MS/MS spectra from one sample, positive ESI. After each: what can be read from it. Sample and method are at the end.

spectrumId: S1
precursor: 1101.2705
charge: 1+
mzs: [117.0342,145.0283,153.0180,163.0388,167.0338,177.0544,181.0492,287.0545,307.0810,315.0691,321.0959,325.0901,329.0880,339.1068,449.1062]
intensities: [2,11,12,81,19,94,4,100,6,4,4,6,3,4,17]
label: [null,"C9H5O2+","C7H5O4+","C9H7O3+","C8H7O4+","C10H9O3+","C9H9O4+","C15H11O6+","C15H15O7+",null,"C16H17O7+",null,null,null,null]
Annotation: Ion formula probably C50H53O28+. A better scan would help confirm this. Confidence 0.74. Retention time: 4.0 min.

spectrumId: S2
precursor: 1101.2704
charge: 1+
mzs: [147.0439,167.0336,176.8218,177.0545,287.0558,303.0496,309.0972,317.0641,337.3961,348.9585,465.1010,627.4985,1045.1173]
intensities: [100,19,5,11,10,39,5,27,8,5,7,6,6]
label: ["C9H7O2+","C8H7O4+",null,"C10H9O3+","C15H11O6+","C15H11O7+","C15H17O7+",null,null,null,null,null,null]
Annotation: Likely formula C50H52O28 ([M+H]+, ion C50H53O28+). Confidence 0.74. Retention time: 4.1 min.

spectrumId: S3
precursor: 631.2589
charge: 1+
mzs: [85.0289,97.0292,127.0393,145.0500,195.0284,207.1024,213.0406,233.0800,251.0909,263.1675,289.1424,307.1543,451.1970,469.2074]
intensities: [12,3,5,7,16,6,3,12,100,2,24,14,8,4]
label: ["C4H5O2+",null,"C6H7O3+","C6H9O4+","C9H7O5+","C12H15O3+",null,"C13H13O4+","C13H15O5+",null,null,"C17H23O5+","C23H31O9+","C23H33O10+"]
Annotation: Likely formula C29H42O15 ([M+H]+, ion C29H43O15+). Confidence 0.82. Retention time: 4.2 min.

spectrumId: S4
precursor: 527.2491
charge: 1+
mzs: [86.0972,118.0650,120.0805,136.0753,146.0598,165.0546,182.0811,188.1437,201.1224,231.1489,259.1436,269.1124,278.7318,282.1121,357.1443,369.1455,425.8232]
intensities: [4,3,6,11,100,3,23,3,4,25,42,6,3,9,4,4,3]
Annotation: By mass alone: 136.0753 C8H10NO+, 120.0805 C8H10N+. Ranked ion formulas (unconfirmed): C27H35N4O7+ (score 0.28, explains 84%). Retention time: 4.1 min.

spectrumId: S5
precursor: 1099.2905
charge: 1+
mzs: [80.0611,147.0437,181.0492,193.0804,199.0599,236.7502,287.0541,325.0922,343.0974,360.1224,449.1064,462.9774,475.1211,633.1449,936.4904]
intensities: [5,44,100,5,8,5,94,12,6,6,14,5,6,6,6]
label: [null,"C9H7O2+","C9H9O4+",null,"C9H11O5+",null,"C15H11O6+","C15H17O8+","C22H15O4+",null,null,null,null,"C29H29O16+",null]
Annotation: Likely formula C51H54O27 ([M+H]+, ion C51H55O27+). Likely class: Flavonoids. Confidence 0.78. Retention time: 4.3 min.

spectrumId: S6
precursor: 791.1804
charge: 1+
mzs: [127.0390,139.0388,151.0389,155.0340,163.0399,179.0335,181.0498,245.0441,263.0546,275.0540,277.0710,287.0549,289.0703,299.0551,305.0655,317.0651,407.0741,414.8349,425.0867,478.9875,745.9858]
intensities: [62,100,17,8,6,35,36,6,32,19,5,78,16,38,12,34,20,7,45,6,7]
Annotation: By mass alone: 155.0340 C7H7O4+, 139.0388 C7H7O3+, 127.0390 C6H7O3+. Retention time: 4.2 min.

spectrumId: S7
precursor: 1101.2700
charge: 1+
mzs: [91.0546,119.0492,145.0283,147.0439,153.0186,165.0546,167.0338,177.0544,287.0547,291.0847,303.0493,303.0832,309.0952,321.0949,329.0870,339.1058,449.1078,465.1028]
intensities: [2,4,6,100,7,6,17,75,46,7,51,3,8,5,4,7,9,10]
label: [null,null,"C9H5O2+","C9H7O2+","C7H5O4+","C9H9O3+","C8H7O4+","C10H9O3+","C15H11O6+",null,"C15H11O7+",null,null,null,null,null,"C21H21O11+","C21H21O12+"]
Annotation: Ion formula probably C50H53O28+. Confidence 0.75. Retention time: 4.0 min.

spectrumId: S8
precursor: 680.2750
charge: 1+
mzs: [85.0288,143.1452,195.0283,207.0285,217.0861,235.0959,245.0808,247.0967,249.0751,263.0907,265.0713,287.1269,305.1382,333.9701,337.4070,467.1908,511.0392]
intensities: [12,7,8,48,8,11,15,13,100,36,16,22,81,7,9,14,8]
label: ["C4H5O2+",null,"C9H7O5+","C10H7O5+","C13H13O3+","C13H15O4+","C14H13O4+","C14H15O4+","C13H13O5+","C14H15O5+","C13H13O6+","C17H19O4+","C17H21O5+",null,null,"C23H31O10+",null]
Annotation: Ion formula probably C29H46NO17+. Confidence 0.59. Retention time: 4.1 min.

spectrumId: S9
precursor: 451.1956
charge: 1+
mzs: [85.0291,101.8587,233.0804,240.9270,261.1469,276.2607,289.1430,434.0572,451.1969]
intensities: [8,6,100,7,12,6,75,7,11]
label: ["C4H5O2+",null,"C13H13O4+",null,null,null,"C17H21O4+",null,"C23H31O9+ precursor"]
Annotation: Ion formula probably C23H31O9+. Confidence 0.89. Retention time: 4.2 min.

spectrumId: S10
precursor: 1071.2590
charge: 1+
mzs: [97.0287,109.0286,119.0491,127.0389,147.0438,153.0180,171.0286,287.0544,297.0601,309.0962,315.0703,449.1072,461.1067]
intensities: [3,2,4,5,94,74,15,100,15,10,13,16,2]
label: [null,null,"C8H7O+","C6H7O3+","C9H7O2+","C7H5O4+","C7H7O5+","C15H11O6+","C13H13O8+","C15H17O7+","C13H15O9+","C21H21O11+",null]
Annotation: Ion formula probably C49H51O27+. Confidence 0.86. Retention time: 4.3 min.

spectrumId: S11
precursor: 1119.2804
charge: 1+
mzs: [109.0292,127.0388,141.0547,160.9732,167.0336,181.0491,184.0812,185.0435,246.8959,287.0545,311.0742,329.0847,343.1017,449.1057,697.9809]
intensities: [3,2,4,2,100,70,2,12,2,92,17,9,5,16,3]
label: [null,null,"C7H9O3+",null,"C8H7O4+","C9H9O4+",null,"C8H9O5+",null,"C15H11O6+",null,null,"C15H19O9+",null,null]
Annotation: Ion formula probably C50H55O29+. Another ion of the same compound would help confirm this. Confidence 0.71. Retention time: 4.1 min.

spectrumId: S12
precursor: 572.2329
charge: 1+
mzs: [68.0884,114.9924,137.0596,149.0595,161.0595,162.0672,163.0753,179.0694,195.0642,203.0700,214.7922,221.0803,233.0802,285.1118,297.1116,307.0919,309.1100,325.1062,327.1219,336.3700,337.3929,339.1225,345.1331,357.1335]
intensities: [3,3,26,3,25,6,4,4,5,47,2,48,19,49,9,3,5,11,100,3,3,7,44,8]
label: [null,null,"C8H9O2+",null,"C10H9O2+",null,null,null,null,"C12H11O3+",null,"C12H13O4+","C13H13O4+","C17H17O4+","C18H17O4+",null,null,null,null,null,null,null,"C19H21O6+",null]
Annotation: Likely formula C26H34O13 ([M+NH4]+, ion C26H38NO13+). Confidence 1.00. Retention time: 4.0 min.

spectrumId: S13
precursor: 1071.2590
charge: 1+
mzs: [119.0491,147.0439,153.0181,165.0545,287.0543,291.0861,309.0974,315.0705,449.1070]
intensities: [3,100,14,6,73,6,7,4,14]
label: [null,"C9H7O2+","C7H5O4+","C9H9O3+","C15H11O6+","C15H15O6+","C15H17O7+","C13H15O9+","C21H21O11+"]
Annotation: Ion formula probably C49H51O27+. Confidence 0.86. Retention time: 4.0 min.

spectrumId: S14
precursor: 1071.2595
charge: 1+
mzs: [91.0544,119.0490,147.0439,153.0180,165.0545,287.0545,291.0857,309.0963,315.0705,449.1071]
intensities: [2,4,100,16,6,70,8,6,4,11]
label: [null,"C8H7O+","C9H7O2+","C7H5O4+","C9H9O3+","C15H11O6+","C15H15O6+","C15H17O7+",null,"C21H21O11+"]
Annotation: Ion formula probably C49H51O27+. Confidence 0.86. Retention time: 4.0 min.

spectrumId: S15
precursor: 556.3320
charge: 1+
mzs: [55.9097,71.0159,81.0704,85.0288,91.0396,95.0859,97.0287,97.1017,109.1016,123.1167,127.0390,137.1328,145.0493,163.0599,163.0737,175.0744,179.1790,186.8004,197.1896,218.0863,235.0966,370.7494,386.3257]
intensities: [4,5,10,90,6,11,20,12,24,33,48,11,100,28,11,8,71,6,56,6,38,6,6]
label: [null,null,"C6H9+","C4H5O2+","C3H7O3+","C7H11+","C5H5O2+","C7H13+","C8H13+","C9H15+","C6H7O3+","C10H17+","C6H9O4+","C6H11O5+",null,"C11H11O2+","C13H23+",null,"C13H25O+",null,"C13H15O4+",null,"C22H44NO4+"]
Annotation: Tentatively CC(CCC1C(C)CC(OC2OC(CO)C(O)C(O)C2O)CC1(C)C)OC1OC(CO)C(O)C(O)C1O or a related isomer (C25H46O12, [M+NH4]+). Confidence 0.51. Retention time: 4.3 min.

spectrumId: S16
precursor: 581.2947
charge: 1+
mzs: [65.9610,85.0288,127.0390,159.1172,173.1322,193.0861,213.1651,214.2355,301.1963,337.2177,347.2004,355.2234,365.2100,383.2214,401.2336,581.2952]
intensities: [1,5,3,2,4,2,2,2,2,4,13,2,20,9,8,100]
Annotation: Composition C30H45O11+; not identified further. Retention time: 4.0 min.

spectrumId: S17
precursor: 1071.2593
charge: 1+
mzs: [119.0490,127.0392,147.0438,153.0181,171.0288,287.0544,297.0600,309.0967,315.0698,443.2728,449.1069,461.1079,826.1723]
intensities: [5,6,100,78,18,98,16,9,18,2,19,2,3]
label: ["C8H7O+","C6H7O3+","C9H7O2+","C7H5O4+","C7H7O5+","C15H11O6+","C13H13O8+","C15H17O7+",null,null,"C21H21O11+",null,null]
Annotation: Ion formula probably C49H51O27+. Confidence 0.86. Retention time: 4.3 min.

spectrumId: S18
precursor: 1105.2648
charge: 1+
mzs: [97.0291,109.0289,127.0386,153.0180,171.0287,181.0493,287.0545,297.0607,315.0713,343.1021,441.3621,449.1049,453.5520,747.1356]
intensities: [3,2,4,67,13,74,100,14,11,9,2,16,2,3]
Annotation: By mass alone: 171.0287 C7H7O5+, 153.0180 C7H5O4+. Retention time: 4.0 min.

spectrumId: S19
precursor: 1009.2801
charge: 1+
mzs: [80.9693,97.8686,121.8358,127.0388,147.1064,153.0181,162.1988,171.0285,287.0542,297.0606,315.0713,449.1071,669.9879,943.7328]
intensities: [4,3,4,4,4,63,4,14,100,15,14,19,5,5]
label: [null,null,null,"C6H7O3+",null,"C7H5O4+",null,"C7H7O5+","C15H11O6+","C13H13O8+","C13H15O9+","C21H21O11+",null,null]
Annotation: Ion formula probably C45H53O26+. Confidence 0.64. Retention time: 4.3 min.

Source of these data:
Organism: Adromischus cristatus
Mass spectrometer: Orbitrap Fusion
This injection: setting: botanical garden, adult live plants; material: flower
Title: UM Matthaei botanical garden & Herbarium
Keywords: Plant peptides
MassIVE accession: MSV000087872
